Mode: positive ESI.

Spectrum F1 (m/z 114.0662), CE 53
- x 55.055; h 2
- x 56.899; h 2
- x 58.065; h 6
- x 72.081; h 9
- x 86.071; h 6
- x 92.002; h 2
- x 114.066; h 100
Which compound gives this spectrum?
Ion formula C4H8N3O+; adduct and structure open. Retention 347 s.

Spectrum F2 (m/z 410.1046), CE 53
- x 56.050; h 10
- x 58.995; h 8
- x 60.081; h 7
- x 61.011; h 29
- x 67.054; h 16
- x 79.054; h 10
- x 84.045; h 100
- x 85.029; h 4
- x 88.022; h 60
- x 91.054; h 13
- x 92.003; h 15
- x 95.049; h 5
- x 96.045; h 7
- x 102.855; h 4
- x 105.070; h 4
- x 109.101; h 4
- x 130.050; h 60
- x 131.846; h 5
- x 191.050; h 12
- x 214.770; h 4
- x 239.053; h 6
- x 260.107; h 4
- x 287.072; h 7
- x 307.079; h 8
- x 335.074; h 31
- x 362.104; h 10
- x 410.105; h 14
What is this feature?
Likely formula C14H23N3O7S2 ([M+H]+, ion C14H24N3O7S2+). Retention 347 s.
Structure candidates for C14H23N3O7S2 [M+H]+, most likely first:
CSCSCC(NC(=O)CCC(NC(C)=O)C(=O)O)C(=O)NCC(=O)O (in silico), p=0.20
CSCSCC(NC(=O)C(CCC(=O)O)NC(C)=O)C(=O)NCC(=O)O, p=0.05
other, p=0.75
Assigned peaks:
410.105 C14H24N3O7S2+ precursor
335.074 C12H19N2O5S2+
307.079 C11H19N2O4S2+
260.107 C10H18N3O3S+
130.050 C5H8NO3+
109.101 C8H13+
105.070 C8H9+
96.045 C5H6NO+
95.049 C6H7O+
91.054 C7H7+
88.022 C3H6NS+
85.029 C4H5O2+
84.045 C4H6NO+
79.054 C6H7+
67.054 C5H7+
61.011 C2H5S+
60.081 C3H10N+
58.995 C2H3S+
56.050 C3H6N+

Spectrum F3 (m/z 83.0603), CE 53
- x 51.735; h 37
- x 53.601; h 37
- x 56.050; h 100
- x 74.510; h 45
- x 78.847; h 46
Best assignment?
Ion formula C4H7N2+; adduct and structure open. This scan alone may not settle the call. Some main peaks are unassigned, so the spectrum may be mixed. Retention 347 s.

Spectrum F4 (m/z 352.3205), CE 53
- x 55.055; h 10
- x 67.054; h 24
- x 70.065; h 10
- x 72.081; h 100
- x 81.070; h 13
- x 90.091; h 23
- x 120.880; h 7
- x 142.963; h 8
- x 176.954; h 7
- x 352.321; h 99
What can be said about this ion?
[M+H]+ of C22H41NO2; a weak lead is 2-(dimethylamino)ethyl (9Z,12Z)-octadeca-9,12-dienoate, CCCCCC=CCC=CCCCCCCCC(=O)OCCN(C)C or something close to it. Retention 348 s.
Structure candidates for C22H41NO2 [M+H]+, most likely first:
2-(dimethylamino)ethyl (9Z,12Z)-octadeca-9,12-dienoate, CCCCCC=CCC=CCCCCCCCC(=O)OCCN(C)C, p=0.54
N-(1-hydroxybutan-2-yl)octadeca-9,12-dienamide, CCCCCC=CCC=CCCCCCCCC(=O)NC(CC)CO, p=0.05
other, p=0.41
Assigned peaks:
352.321 C22H42NO2+ precursor
90.091 C4H12NO+
81.070 C6H9+
72.081 C4H10N+
70.065 C4H8N+
67.054 C5H7+
55.055 C4H7+

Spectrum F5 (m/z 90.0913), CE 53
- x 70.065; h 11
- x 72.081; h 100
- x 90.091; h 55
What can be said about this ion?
Likely Dimethylethanolamine, CN(C)CCO (C4H11NO, [M+H]+). Retention 347 s.
Structure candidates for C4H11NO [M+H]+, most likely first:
Dimethylethanolamine, CN(C)CCO, p=0.77
other, p=0.23
Assigned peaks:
90.091 C4H12NO+ precursor
72.081 C4H10N+

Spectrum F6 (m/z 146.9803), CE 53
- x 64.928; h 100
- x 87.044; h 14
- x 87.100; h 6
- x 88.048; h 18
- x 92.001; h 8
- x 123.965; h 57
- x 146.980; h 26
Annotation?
Likely inorganic or metal-containing ion. Retention 347 s.

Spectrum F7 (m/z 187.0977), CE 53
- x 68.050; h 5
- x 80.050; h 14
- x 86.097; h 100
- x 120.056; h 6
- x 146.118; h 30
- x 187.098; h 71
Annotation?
By mass alone: 120.056 C6H6N3+, 80.050 C5H6N+. Retention 344 s.

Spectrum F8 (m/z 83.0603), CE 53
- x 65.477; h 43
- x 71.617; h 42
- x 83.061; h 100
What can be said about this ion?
Ion formula C4H7N2+; adduct and structure open. This scan alone may not settle the call. Retention 347 s.

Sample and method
Organism: Mus musculus
MS platform: Thermo Q Exactive Orbitrap
Run details: material: duodenum intestinal content; time: 4 h after injection; treatment: vehicle (saline); sample source: Intestinal content; chromatography: HILIC; Merck SeQuant ZIC-HILIC (150 x 2.1 mm, 5 µm); treatment group: Vehicle
Project: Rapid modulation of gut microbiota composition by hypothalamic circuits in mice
